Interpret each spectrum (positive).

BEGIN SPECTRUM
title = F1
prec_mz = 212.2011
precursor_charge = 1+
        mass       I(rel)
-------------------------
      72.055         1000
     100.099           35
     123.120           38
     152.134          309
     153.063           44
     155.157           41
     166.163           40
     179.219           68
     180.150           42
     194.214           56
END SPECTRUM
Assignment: Ion formula probably C13H26NO+. Some main peaks are unassigned, so the spectrum may be mixed. tR 29.6 min.

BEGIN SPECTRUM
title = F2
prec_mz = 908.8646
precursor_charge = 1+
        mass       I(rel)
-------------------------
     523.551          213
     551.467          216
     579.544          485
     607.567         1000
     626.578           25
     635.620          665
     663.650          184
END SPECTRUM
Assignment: The ion is C57H114NO6+. Class: Glycerolipids. This scan alone may not settle the call. Estimated probability 0.98. tR 29.6 min.
Peak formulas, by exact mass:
- 607.567 C39H75O4+

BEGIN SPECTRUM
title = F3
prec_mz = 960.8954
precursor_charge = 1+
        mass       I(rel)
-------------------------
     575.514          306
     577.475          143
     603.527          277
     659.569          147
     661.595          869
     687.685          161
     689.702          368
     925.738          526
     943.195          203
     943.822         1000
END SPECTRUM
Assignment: The ion is C61H118NO6+. tR 29.6 min.

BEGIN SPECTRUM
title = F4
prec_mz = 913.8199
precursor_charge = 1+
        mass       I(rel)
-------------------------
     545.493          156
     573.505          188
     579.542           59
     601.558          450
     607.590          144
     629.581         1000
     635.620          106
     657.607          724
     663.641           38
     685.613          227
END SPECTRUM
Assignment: The ion is C57H110NaO6+. This scan alone may not settle the call. tR 29.6 min.

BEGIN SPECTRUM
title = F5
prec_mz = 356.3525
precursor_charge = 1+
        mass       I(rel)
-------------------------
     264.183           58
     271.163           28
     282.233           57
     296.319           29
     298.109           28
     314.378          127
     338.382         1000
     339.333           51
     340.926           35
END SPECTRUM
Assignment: The ion is C22H46NO2+. Some main peaks are unassigned, so the spectrum may be mixed. tR 29.7 min.

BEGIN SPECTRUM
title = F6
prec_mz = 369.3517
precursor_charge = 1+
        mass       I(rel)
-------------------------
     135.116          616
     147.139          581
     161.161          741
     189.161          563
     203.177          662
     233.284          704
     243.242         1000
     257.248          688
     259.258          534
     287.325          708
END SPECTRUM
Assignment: The ion is C27H45+. This scan alone may not settle the call. Some main peaks are unassigned, so the spectrum may be mixed. tR 29.7 min.

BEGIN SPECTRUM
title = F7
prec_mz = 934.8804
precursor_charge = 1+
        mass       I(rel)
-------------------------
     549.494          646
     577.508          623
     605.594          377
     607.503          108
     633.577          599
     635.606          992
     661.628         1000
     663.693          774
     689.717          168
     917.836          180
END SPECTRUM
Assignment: The ion is C59H116NO6+. tR 29.7 min.

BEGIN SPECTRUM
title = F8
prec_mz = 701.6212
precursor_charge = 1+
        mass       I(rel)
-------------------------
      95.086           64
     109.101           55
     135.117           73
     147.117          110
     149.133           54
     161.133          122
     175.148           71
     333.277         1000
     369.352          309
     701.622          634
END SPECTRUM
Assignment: Tentatively the lipid CE 20:1 (C47H82O2, [M+Na]+). Estimated probability 0.57. tR 29.7 min.
Peak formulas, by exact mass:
- 701.622 precursor
- 369.352 C27H45+
- 333.277 C20H38NaO2+
- 175.148 C13H19+
- 161.133 C12H17+
- 149.133 C11H17+
- 147.117 C11H15+
- 135.117 C10H15+
- 109.101 C8H13+
- 95.086 C7H11+

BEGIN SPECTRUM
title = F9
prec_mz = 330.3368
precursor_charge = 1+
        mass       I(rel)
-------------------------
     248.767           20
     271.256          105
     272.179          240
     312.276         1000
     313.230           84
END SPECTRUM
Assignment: Ion formula probably C20H44NO2+. Some main peaks are unassigned, so the spectrum may be mixed. tR 29.7 min.

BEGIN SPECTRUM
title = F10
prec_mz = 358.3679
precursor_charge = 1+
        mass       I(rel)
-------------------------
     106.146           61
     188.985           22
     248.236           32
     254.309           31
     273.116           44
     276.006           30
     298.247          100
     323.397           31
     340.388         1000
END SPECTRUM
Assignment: Ion formula probably C22H48NO2+. tR 29.7 min.

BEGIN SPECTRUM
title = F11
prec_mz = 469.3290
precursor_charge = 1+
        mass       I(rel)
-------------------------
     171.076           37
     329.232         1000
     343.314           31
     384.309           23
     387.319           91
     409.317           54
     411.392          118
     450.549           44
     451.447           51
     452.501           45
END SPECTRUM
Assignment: Ion formula probably C28H46NaO4+. This scan alone may not settle the call. Some main peaks are unassigned, so the spectrum may be mixed. tR 29.8 min.

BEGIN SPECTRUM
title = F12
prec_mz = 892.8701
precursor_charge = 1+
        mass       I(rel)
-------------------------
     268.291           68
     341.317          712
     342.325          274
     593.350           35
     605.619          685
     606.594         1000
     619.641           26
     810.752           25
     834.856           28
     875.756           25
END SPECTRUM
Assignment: Ion formula probably C57H114NO5+. tR 29.9 min.

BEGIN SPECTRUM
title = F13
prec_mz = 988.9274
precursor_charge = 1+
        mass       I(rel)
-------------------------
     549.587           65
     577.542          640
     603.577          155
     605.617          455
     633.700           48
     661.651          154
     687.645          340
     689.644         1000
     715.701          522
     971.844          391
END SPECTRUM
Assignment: The ion is C63H122NO6+. tR 29.9 min.

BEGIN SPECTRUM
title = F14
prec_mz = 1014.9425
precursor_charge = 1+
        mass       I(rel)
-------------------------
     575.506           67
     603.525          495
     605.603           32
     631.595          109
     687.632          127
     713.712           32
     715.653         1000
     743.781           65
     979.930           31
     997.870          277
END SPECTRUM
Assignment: The ion is C65H124NO6+. tR 29.9 min.

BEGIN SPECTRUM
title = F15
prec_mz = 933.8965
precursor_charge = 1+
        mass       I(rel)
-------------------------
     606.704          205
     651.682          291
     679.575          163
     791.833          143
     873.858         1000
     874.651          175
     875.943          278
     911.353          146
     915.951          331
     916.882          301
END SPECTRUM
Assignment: Ion formula probably C59H117N2O5+. This ion alone may not settle the call. tR 29.9 min.

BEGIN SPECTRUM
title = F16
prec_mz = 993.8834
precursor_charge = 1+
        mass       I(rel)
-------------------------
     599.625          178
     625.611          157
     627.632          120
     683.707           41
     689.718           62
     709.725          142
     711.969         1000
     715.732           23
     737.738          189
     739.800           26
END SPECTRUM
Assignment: The ion is C63H118NaO6+. This scan alone may not settle the call. tR 30.0 min.

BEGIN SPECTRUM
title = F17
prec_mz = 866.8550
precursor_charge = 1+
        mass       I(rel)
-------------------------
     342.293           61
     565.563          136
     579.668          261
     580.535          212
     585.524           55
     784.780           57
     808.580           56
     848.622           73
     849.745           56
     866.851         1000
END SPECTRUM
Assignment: Ion formula probably C55H112NO5+. This scan alone may not settle the call. tR 30.0 min.

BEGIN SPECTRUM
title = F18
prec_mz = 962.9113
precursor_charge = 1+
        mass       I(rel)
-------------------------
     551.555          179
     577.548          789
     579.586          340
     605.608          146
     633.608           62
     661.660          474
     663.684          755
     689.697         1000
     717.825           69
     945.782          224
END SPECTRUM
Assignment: The ion is C61H120NO6+. This scan alone may not settle the call. tR 30.0 min.

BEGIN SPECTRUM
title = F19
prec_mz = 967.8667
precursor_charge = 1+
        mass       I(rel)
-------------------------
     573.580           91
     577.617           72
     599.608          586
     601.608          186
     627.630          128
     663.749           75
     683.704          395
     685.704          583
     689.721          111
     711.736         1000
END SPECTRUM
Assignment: Ion formula probably C61H116NaO6+. tR 30.0 min.
Peak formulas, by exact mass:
- 683.704 C46H92NaO+
- 627.630 C40H83O4+

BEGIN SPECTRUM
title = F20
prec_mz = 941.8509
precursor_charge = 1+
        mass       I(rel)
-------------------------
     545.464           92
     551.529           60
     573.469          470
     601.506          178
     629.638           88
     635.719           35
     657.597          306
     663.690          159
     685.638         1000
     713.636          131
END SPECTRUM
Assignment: The ion is C59H114NaO6+. This scan alone may not settle the call. tR 30.1 min.

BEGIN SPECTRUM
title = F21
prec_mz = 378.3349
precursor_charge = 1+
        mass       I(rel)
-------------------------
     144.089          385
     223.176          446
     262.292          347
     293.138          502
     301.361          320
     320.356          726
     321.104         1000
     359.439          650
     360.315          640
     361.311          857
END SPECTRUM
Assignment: The ion is C22H45NNaO2+. This ion alone may not settle the call. Some main peaks are unassigned, so the spectrum may be mixed. tR 30.2 min.

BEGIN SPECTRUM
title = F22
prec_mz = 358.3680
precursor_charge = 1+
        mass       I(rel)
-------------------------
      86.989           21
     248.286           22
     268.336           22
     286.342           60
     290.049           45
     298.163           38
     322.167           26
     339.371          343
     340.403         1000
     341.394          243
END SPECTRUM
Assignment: Ion formula probably C22H48NO2+. Some main peaks are unassigned, so the spectrum may be mixed. tR 30.2 min.

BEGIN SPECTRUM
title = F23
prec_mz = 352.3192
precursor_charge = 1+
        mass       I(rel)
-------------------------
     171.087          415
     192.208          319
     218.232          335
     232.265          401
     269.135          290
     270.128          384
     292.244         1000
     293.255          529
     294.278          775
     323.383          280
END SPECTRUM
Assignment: Ion formula probably C20H43NNaO2+. This ion alone may not settle the call. Some main peaks are unassigned, so the spectrum may be mixed. tR 30.3 min.

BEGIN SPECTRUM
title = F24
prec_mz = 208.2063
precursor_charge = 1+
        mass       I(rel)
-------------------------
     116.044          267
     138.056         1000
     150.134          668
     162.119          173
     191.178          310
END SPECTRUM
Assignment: The ion is C14H26N+. Some main peaks are unassigned, so the spectrum may be mixed. tR 30.3 min.

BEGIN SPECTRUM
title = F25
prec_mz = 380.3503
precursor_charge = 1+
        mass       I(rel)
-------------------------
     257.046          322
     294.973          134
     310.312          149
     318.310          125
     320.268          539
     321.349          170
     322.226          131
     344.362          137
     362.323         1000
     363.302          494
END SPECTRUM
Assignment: The ion is C22H47NNaO2+. This ion alone may not settle the call. Some main peaks are unassigned, so the spectrum may be mixed. tR 30.3 min.

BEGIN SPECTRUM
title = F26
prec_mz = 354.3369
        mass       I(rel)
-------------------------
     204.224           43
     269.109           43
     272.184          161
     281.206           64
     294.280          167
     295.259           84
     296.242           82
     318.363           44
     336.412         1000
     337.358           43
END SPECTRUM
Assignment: Ion formula probably C22H44NO2+. Some main peaks are unassigned, so the spectrum may be mixed. tR 30.4 min.

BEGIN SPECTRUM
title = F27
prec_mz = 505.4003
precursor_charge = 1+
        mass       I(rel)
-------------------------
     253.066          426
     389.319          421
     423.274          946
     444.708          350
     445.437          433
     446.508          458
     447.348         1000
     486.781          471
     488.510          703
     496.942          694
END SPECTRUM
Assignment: Ion formula probably C30H53N2O4+. Some main peaks are unassigned, so the spectrum may be mixed. tR 30.4 min.

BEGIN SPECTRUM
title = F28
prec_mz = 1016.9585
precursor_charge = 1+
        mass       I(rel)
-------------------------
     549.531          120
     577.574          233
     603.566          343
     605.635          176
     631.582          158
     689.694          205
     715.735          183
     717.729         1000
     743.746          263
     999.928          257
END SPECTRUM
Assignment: Ion formula probably C65H126NO6+. tR 30.5 min.

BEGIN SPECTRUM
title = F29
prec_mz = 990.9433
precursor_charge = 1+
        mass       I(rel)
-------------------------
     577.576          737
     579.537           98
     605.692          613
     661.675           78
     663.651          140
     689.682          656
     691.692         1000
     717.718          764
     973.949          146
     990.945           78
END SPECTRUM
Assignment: Ion formula probably C63H124NO6+. tR 30.5 min.

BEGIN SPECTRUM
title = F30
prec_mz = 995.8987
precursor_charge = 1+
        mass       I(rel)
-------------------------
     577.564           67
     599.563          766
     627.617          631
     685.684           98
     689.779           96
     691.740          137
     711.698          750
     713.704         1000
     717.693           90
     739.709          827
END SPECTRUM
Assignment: Ion formula probably C65H119O6+. This scan alone may not settle the call. tR 30.5 min.

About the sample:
Source: Homo sapiens
Instrument: LTQ Orbitrap Velos
Preparation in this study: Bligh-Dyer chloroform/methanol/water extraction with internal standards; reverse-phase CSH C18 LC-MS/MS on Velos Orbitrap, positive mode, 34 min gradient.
Sample: time: 48 h; material: cells; strain: HEK293T
Study: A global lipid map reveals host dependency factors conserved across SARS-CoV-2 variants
Tags: SARS-CoV-2, coronavirus, COVID-19, lipidomics, triacylglycerol, lipid droplets
